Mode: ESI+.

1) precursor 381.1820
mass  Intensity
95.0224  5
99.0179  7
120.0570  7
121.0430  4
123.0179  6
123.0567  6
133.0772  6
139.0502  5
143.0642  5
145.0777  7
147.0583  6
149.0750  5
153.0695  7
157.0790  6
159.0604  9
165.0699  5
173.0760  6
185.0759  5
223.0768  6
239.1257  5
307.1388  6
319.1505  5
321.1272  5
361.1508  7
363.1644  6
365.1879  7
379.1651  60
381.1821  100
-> Ion formula probably C22H25N2O4+. A better scan would help confirm this. Retention time: 3.2 min.

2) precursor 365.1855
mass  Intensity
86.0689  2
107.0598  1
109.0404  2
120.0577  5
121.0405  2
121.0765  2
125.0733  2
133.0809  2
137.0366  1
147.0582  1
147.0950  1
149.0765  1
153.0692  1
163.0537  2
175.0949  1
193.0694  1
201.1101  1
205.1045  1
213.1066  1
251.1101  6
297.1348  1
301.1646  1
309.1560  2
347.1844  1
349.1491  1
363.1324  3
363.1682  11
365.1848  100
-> Ion formula probably C22H25N2O3+. A better scan would help confirm this. Retention time: 3.3 min.

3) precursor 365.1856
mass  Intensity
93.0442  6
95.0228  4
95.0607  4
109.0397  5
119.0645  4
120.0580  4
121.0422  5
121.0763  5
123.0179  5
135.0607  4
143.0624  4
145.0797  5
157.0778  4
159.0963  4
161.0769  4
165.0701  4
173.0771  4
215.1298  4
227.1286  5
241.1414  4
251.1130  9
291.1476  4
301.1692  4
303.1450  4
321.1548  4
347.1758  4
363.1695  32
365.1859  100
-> Ion formula probably C22H25N2O3+. A better scan would help confirm this. Retention time: 3.3 min.

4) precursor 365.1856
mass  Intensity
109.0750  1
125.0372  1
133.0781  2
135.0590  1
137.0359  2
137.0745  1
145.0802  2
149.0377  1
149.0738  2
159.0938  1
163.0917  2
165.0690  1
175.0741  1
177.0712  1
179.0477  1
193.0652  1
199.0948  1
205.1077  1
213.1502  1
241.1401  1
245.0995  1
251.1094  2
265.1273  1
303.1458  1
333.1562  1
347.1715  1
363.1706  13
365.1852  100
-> Ion formula probably C22H25N2O3+. A better scan would help confirm this. Retention time: 3.4 min.

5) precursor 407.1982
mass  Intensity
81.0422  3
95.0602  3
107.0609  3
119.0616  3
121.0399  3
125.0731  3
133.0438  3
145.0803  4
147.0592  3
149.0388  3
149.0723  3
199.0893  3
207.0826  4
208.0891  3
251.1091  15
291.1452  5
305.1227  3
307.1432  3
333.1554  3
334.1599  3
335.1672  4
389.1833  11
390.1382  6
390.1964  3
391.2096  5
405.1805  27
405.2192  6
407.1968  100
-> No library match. No formula scored well. Low-mass fragments fit 95.0602 C5H7N2+. Retention time: 3.4 min.

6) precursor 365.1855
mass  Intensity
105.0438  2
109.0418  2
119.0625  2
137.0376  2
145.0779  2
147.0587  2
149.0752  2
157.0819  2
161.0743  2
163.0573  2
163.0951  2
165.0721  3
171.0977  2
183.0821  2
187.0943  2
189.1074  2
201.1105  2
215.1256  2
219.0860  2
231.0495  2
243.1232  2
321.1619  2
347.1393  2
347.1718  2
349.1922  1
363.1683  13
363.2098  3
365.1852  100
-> Ion formula probably C22H25N2O3+. A better scan would help confirm this. Retention time: 3.4 min.

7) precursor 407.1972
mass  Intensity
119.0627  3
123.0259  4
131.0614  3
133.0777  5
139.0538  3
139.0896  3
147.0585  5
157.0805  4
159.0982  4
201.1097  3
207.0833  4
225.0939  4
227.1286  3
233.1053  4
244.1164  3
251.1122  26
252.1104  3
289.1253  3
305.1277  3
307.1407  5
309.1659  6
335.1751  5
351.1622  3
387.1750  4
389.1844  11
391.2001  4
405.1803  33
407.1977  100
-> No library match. No formula scored well. Precursor loses H2O to 389.1844. Retention time: 3.4 min.

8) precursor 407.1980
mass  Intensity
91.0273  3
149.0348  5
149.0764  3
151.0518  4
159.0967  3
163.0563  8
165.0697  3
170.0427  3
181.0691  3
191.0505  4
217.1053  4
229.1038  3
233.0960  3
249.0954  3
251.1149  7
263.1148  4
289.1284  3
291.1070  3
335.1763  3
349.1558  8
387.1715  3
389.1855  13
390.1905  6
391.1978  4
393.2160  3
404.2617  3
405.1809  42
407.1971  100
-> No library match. No formula scored well. Precursor loses H2O to 389.1855. Retention time: 3.4 min.

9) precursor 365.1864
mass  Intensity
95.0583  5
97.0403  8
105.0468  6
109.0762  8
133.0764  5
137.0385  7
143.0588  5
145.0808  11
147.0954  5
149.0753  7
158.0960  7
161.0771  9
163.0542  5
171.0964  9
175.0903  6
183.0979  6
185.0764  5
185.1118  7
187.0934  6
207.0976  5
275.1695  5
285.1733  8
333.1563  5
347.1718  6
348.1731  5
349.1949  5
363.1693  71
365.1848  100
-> Ion formula probably C22H25N2O3+. Retention time: 3.4 min.

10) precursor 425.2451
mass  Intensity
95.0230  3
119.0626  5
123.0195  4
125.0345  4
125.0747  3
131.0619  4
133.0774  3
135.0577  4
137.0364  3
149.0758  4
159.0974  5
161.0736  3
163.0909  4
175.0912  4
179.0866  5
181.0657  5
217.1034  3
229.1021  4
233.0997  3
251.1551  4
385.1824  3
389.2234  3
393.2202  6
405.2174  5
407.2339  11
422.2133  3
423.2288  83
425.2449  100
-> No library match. No formula scored well. Precursor loses H2O to 407.2339. Low-mass fragments fit 125.0345 C5H5N2O2+. Retention time: 3.5 min.

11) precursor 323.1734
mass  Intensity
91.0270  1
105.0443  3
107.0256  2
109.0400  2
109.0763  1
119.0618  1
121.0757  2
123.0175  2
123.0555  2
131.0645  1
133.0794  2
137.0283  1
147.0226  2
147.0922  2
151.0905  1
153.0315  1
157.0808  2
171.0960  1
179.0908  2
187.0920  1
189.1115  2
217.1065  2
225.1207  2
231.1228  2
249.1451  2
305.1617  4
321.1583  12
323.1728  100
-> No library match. Ranked ion formulas (unconfirmed): C18H24N2NaO2+, score 0.08. Precursor loses H2O to 305.1617. Low-mass fragments fit 123.0555 C6H7N2O+, 121.0757 C7H9N2+, 109.0763 C6H9N2+, 109.0400 C5H5N2O+, 105.0443 C6H5N2+. Retention time: 3.5 min.

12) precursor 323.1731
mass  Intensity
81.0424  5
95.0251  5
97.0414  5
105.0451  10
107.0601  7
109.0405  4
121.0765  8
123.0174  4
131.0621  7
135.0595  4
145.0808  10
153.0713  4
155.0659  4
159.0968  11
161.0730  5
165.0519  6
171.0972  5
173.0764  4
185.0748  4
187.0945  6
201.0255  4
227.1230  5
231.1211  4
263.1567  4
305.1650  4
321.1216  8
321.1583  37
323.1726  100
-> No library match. No formula scored well. Low-mass fragments fit 121.0765 C7H9N2+, 107.0601 C6H7N2+, 105.0451 C6H5N2+. Retention time: 3.5 min.

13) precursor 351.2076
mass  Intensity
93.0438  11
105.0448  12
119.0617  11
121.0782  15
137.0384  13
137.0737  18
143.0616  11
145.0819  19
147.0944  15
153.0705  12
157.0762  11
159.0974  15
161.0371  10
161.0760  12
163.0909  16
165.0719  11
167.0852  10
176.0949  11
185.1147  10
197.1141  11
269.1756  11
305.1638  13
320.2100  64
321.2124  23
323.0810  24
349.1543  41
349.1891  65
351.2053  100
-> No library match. No formula scored well. Precursor loses C2H6O to 305.1638. Low-mass fragments fit 157.0762 C10H9N2+, 105.0448 C6H5N2+. Retention time: 3.6 min.

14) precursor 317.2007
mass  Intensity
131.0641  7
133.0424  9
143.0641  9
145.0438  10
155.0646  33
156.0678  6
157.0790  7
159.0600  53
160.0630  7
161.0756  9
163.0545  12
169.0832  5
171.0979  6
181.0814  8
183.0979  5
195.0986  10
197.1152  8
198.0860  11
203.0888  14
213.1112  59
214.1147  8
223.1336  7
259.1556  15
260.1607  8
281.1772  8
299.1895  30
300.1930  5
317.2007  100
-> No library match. No formula scored well. Precursor loses H2O to 299.1895. Retention time: 3.7 min.

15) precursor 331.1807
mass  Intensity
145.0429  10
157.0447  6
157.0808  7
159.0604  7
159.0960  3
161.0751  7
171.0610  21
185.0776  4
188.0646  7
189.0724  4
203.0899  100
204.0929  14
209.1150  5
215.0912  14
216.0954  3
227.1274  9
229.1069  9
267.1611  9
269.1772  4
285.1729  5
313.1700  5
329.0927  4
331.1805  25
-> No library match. Ranked ion formulas (unconfirmed): C14H27N4O3S+, score 0.18. Retention time: 4.0 min.

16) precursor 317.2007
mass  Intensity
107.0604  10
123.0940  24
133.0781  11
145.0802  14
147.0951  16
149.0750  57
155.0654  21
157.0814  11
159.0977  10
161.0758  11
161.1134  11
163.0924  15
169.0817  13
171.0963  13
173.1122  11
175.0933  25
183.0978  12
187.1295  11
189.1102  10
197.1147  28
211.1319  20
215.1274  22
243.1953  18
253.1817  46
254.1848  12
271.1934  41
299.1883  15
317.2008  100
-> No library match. No formula scored well. Precursor loses H2O to 299.1883, CH2O2 to 271.1934. Low-mass fragments fit 107.0604 C6H7N2+. Retention time: 4.1 min.

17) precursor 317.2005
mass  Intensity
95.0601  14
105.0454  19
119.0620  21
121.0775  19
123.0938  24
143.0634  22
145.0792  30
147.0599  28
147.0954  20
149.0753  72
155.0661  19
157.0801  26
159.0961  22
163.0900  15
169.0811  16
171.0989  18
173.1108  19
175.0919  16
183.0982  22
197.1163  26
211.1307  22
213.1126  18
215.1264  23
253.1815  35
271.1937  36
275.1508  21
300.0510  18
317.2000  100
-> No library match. No formula scored well. Precursor loses CH2O2 to 271.1937. Low-mass fragments fit 95.0601 C5H7N2+. Retention time: 4.1 min.

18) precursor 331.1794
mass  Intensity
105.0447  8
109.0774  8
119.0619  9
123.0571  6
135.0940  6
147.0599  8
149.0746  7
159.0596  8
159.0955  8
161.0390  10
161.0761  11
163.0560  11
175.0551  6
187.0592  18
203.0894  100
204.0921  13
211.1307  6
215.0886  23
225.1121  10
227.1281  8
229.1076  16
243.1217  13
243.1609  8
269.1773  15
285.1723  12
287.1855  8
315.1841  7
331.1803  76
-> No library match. No formula scored well. Precursor loses CH2O2 to 285.1723. Low-mass fragments fit 105.0447 C6H5N2+. Retention time: 4.1 min.

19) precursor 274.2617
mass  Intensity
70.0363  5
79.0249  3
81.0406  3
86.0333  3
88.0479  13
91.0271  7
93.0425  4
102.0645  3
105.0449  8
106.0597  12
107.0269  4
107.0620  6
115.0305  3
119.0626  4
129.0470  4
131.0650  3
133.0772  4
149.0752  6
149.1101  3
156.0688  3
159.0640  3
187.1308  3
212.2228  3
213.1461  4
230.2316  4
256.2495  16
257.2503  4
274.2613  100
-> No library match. No formula scored well. Precursor loses H2O to 256.2495. Retention time: 4.2 min.

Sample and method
Organism listed for the study: Several mushrooms species
Instrument: impact HD
Material: mushroom fruiting body tissue
Setting: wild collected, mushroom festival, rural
Extract: methanol
Title: Mount Pisgah Mushrooms 2019 Samples
Repository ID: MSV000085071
